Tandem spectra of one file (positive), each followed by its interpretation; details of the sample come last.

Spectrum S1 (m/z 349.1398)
70.0654	21 C4H8N+
72.0810	11 C4H10N+
84.0447	2 C4H6NO+
84.0809	17 C5H10N+
86.0964	24 C5H12N+
87.0554	3 C3H7N2O+
110.0708	3
116.0704	7 C5H10NO2+
118.0861	2 C5H12NO2+
129.1022	9 C6H13N2O+
138.0528	7
150.0578	6
166.0495	2 C8H8NO3+
173.1286	30
187.1431	2
196.0971	5 C10H14NO3+
201.1233	7 C9H17N2O3+
227.1186	2 C14H15N2O+
239.0823	2 C14H11N2O2+
253.1524	8
271.1078	2 C15H15N2O3+ loss of C2H6O3
299.1024	15 C16H15N2O4+ loss of CH6O2
300.1095	2
317.1129	28 C16H17N2O5+ loss of CH4O
318.1171	3
331.0913	2
331.1288	41 C17H19N2O5+ loss of H2O
331.1685	2
349.1396	100 C17H21N2O6+ (precursor)
Interpretation: Ion C17H21N2O6+, likely [M+H]+ of C17H20N2O6; structure open. RT 2.0 min.
Possible structures for C17H20N2O6 [M+H]+ (probability): COC(=O)C1=C(C)NC(C)=C(C(=O)OC)C1c1cccc(N(O)O)c1 0.15; COC(=O)C1=C(C)NC(C)=C(C(=O)OC)C1c1ccccc1[NH+]([O-])O 0.04; not listed 0.81

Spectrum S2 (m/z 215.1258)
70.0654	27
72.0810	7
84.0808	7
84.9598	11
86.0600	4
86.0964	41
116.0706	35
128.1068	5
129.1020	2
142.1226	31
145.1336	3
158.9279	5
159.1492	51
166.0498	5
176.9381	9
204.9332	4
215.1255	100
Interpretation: Low-mass fragments fit 145.1336 C7H17N2O+, 142.1226 C8H16NO+, 86.0964 C5H12N+, 84.0808 C5H10N+, 72.0810 C4H10N+, 70.0654 C4H8N+. Possible markers: 86.0964 (leucine or isoleucine immonium), 70.0654 (proline immonium). RT 2.0 min.

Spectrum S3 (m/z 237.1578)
70.0654	8 C4H8N+
72.0809	11 C4H10N+
73.0110	2
74.0604	2 C3H8NO+
84.0809	27 C5H10N+
84.9596	2
86.0965	34 C5H12N+
87.0439	3 C4H7O2+
93.0036	2
94.0657	2 C6H8N+
96.9709	2
120.0809	10 C8H10N+
121.0647	26 C8H9O+
122.0680	17
123.0710	16
129.1025	13 C6H13N2O+
145.8469	2
153.0422	15
192.0651	3
210.0752	2
213.9237	4
220.0621	13
220.0974	2
237.1578	100 C11H22N2NaO2+ (precursor)
Interpretation: Tentatively N-[5-(propanoylamino)pentyl]propanamide, CCC(=O)NCCCCCNC(=O)CC (C11H22N2O2, [M+Na]+). Likely class: Carboxylic acids and derivatives. Another ion of the same compound would help confirm this. RT 2.1 min.

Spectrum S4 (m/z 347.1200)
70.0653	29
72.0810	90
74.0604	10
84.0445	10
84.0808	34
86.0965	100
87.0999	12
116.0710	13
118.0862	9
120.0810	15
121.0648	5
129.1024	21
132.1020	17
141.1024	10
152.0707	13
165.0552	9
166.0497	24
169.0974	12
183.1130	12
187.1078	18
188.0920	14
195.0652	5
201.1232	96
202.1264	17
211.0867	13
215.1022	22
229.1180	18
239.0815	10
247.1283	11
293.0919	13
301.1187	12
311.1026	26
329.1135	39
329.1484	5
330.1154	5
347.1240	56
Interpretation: Low-mass fragments fit 169.0974 C8H13N2O2+, 152.0707 C8H10NO2+, 141.1024 C7H13N2O+, 132.1020 C6H14NO2+, 129.1024 C6H13N2O+, 121.0648 C8H9O+, 120.0810 C8H10N+, 118.0862 C5H12NO2+, 116.0710 C5H10NO2+, 86.0965 C5H12N+, 84.0808 C5H10N+, 84.0445 C4H6NO+, 74.0604 C3H8NO+, 72.0810 C4H10N+, 70.0653 C4H8N+. Possible markers: 120.0810 (phenylalanine immonium), 86.0965 (leucine or isoleucine immonium), 84.0808 (lysine or pipecolate immonium). Candidate ion formulas, none certain: C12H19N4O8+ 0.20. RT 2.2 min.

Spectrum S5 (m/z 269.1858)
69.0702	6 C5H9+
70.0655	5 C4H8N+
71.0494	5 C4H7O+
73.0110	5
84.0809	100 C5H10N+
86.0965	74 C5H12N+
100.0753	6 C5H10NO+
129.1020	7 C6H13N2O+
140.1069	4 C8H14NO+
154.1227	11 C9H16NO+
156.1383	23 C9H18NO+
168.0996	4
182.1175	58 C10H16NO2+ loss of C4H9NO
199.1440	24 C10H19N2O2+ loss of C4H6O
269.1861	71 C14H25N2O3+ (precursor)
Interpretation: Ion formula probably C14H25N2O3+. RT 2.0 min.

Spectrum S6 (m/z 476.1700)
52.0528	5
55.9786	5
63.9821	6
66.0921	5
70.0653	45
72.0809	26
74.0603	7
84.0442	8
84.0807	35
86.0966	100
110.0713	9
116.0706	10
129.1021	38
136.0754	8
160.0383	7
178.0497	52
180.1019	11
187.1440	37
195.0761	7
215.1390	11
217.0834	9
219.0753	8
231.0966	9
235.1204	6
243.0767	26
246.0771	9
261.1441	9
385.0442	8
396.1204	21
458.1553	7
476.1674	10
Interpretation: Low-mass fragments fit 116.0706 C5H10NO2+, 110.0713 C5H8N3+, 86.0966 C5H12N+, 84.0807 C5H10N+, 84.0442 C4H6NO+, 74.0603 C3H8NO+, 72.0809 C4H10N+, 70.0653 C4H8N+. Possible markers: 86.0966 (leucine or isoleucine immonium), 84.0807 (lysine or pipecolate immonium), 70.0653 (proline immonium). Candidate ion formulas, none certain: C19H30N3O9S+ 0.10. RT 2.2 min.

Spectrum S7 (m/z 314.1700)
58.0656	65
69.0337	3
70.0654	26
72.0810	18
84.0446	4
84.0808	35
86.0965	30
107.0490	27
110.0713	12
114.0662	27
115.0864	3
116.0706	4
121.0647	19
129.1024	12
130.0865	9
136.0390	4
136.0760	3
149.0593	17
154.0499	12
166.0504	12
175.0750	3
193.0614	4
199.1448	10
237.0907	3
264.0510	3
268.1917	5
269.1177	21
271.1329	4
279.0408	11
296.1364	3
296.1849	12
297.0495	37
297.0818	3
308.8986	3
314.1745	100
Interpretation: Low-mass fragments fit 154.0499 C7H8NO3+, 130.0865 C6H12NO2+, 129.1024 C6H13N2O+, 121.0647 C8H9O+, 116.0706 C5H10NO2+, 114.0662 C4H8N3O+, 110.0713 C5H8N3+, 107.0490 C7H7O+, 86.0965 C5H12N+, 84.0808 C5H10N+, 84.0446 C4H6NO+, 72.0810 C4H10N+, 70.0654 C4H8N+, 58.0656 C3H8N+. Possible markers: 110.0713 (histidine immonium), 86.0965 (leucine or isoleucine immonium), 84.0808 (lysine or pipecolate immonium). RT 2.1 min.

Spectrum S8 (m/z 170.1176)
55.0548	8 C4H7+
67.0546	15 C5H7+
69.0703	11 C5H9+
72.0447	19 C3H6NO+ loss of C6H10O
82.0652	5 C5H8N+ loss of C4H8O2
83.0857	5 C6H11+ loss of C3H5NO2
85.0651	15 C5H9O+ loss of C4H7NO
86.0967	14 C5H12N+ loss of C4H4O2
88.9527	43
89.0709	35
93.0700	9 C7H9+ loss of C2H7NO2
95.0855	45 C7H11+ loss of C2H5NO2
96.0445	9 C5H6NO+ loss of C4H10O
97.0649	13 C6H9O+ loss of C3H7NO
106.9631	11
110.0600	57 C6H8NO+ loss of C3H8O
110.0964	37 C7H12N+ loss of C2H4O2
113.0966	7 C7H13O+ loss of C2H3NO
124.0761	5 C7H10NO+ loss of C2H6O
127.1115	16 C8H15O+ loss of HNCO
138.0914	100 C8H12NO+ loss of CH4O
140.1068	34 C8H14NO+ loss of CH2O
152.0707	14
170.1178	60 C9H16NO2+ (precursor)
Interpretation: Ion C9H16NO2+, likely [M+H]+ of C9H15NO2; structure open. RT 2.1 min.

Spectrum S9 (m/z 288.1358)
69.0702	4 C5H9+
70.0652	18 C4H8N+
72.0810	85 C4H10N+
84.0808	34 C5H10N+
86.0965	62 C5H12N+
90.9766	17
100.0757	5 C5H10NO+
107.0491	12 C7H7O+
116.0703	8 C5H10NO2+
120.0807	13 C8H10N+
129.1021	38 C6H13N2O+
130.0860	3 C6H12NO2+
132.1021	14
136.0757	4 C8H10NO+
143.1178	11
157.0970	16 C7H13N2O2+
171.1496	5
177.0541	4 C10H9O3+
189.1229	13
198.0584	11
237.9079	4
242.1190	4
270.0775	5
270.1235	59 C15H16N3O2+ loss of H2O
288.1342	100 C15H18N3O3+ (precursor)
Interpretation: Ion formula probably C15H18N3O3+. RT 2.1 min.

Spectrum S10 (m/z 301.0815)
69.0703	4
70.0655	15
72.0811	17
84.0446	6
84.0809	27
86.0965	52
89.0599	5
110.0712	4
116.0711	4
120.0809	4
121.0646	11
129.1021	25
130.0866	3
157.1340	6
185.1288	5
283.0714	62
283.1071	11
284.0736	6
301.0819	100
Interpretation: Ion C15H13N2O5+, likely [M+H]+ of C15H12N2O5; structure open. RT 2.2 min.

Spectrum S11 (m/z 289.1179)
70.0653	8 C4H8N+
72.0810	35 C4H10N+
84.0808	14 C5H10N+
86.0965	17 C5H12N+
90.9765	6
120.0808	5 C8H10N+
129.1022	10
130.0650	5 C9H8N+
130.1226	78
132.1017	7
143.1179	6
157.0971	5 C7H13N2O2+
168.0809	6 C12H10N+
170.0965	58 C12H12N+
180.0807	21 C13H10N+
182.0964	7 C13H12N+
188.0704	12 C11H10NO2+
189.1241	6
198.0910	7 C13H12NO+ loss of C2H5NO3
210.0914	15 C14H12NO+ loss of CH5NO3
212.0702	6 C13H10NO2+ loss of C2H7NO2
216.1021	100 C13H14NO2+ loss of C2H3NO2
217.1063	6
226.0862	11 C14H12NO2+ loss of CH5NO2
270.1232	12
272.0913	46 C15H14NO4+ loss of NH3
289.1138	20
Interpretation: Tentatively O=C(O)CCC1NC(C(=O)O)Cc2c1[nH]c1ccccc21 (C15H16N2O4, [M+H]+). Likely class: Harmala alkaloids. RT 2.2 min.
Possible structures for C15H16N2O4 [M+H]+ (probability): O=C(O)CCC1NC(C(=O)O)Cc2c1[nH]c1ccccc21 0.53; O=C(O)CCC1(C(=O)O)NCCc2c1[nH]c1ccccc21 0.04; not listed 0.43

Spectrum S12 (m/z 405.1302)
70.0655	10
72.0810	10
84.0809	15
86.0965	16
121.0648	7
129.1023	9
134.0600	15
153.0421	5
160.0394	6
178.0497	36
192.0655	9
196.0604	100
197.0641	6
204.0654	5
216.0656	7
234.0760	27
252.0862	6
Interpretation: Low-mass fragments fit 129.1023 C6H13N2O+, 121.0648 C8H9O+, 86.0965 C5H12N+, 84.0809 C5H10N+, 72.0810 C4H10N+, 70.0655 C4H8N+. Possible markers: 86.0965 (leucine or isoleucine immonium). Candidate ion formulas, none certain: C19H21N2O8+ 0.22. RT 2.1 min.

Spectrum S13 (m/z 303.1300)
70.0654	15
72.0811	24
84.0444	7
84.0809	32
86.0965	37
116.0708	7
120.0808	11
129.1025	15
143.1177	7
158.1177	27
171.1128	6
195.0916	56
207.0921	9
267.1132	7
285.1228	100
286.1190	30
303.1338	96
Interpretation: Low-mass fragments fit 171.1128 C8H15N2O2+, 158.1177 C8H16NO2+, 129.1025 C6H13N2O+, 120.0808 C8H10N+, 116.0708 C5H10NO2+, 86.0965 C5H12N+, 84.0809 C5H10N+, 84.0444 C4H6NO+, 72.0811 C4H10N+, 70.0654 C4H8N+. Possible markers: 86.0965 (leucine or isoleucine immonium), 84.0809 (lysine or pipecolate immonium). RT 2.2 min.

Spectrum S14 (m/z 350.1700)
56.0501	5 C3H6N+
70.0654	77 C4H8N+
72.0810	36 C4H10N+
74.0603	6 C3H8NO+
84.0446	12 C4H6NO+
84.0809	100 C5H10N+
86.0964	79 C5H12N+
87.0554	12 C3H7N2O+
90.9768	7
102.0551	12 C4H8NO2+
104.0527	6
110.0714	18 C5H8N3+
116.0706	72 C5H10NO2+
120.0806	22 C8H10N+
122.0710	14 C6H8N3+
129.1023	42 C6H13N2O+
130.0499	5 C5H8NO3+
130.0863	28 C6H12NO2+
136.0761	13 C8H10NO+
138.0917	5 C8H12NO+
143.0817	5 C6H11N2O2+
143.1182	6 C7H15N2O+
156.0770	6 C6H10N3O2+
160.0955	5
197.1281	5 C10H17N2O2+
198.0744	4
203.1197	9
204.1386	16 C13H18NO+
206.1290	19 C11H16N3O+
207.1134	32 C11H15N2O2+
222.1487	36 C13H20NO2+
227.2025	5
306.2058	6
307.0917	5
331.1293	7
333.1162	7
Interpretation: Ion formula probably C17H24N3O5+. RT 2.2 min.

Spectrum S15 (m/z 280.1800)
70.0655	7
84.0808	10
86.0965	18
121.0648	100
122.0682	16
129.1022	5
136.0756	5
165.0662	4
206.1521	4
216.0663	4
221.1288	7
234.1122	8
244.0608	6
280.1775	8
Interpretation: Low-mass fragments fit 129.1022 C6H13N2O+, 86.0965 C5H12N+, 84.0808 C5H10N+, 70.0655 C4H8N+. Possible markers: 86.0965 (leucine or isoleucine immonium). RT 2.0 min.

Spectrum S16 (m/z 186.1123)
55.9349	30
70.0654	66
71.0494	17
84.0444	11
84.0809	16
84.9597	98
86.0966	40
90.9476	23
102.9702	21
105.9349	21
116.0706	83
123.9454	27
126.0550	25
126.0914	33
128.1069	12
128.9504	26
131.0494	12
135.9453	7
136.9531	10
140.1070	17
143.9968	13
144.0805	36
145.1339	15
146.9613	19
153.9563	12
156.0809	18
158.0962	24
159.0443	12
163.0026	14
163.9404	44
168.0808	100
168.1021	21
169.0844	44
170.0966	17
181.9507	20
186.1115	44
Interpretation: Ion C9H16NO3+, likely [M+H]+ of C9H15NO3; structure open. Some main peaks are unassigned, so the spectrum may be mixed. RT 2.1 min.

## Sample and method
Organism or sample type: Homo sapiens
MS platform: Q Exactive
Preparation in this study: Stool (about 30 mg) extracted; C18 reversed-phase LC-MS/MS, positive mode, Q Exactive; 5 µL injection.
Sample metadata: material: feces; method: C18 reversed-phase, positive mode, Q Exactive; clinical group: inflammatory bowel disease
Project: SEED - Hyperbaric
Keywords: stool
Repository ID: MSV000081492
